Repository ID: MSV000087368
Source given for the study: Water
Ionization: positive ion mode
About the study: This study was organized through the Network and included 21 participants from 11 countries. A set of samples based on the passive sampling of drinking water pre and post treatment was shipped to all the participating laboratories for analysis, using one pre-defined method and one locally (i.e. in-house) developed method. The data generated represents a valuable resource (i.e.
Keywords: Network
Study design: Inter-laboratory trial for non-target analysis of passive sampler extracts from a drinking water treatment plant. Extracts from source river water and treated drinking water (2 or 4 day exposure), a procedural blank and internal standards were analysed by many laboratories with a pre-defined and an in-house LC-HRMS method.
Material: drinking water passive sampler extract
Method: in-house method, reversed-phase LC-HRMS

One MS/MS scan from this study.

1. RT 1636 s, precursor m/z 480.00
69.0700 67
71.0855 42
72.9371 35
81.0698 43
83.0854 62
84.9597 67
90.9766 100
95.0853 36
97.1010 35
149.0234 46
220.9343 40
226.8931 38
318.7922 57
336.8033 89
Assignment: Reads as inorganic or metal-containing ion. This scan alone may not settle the call. Estimated probability 0.78.
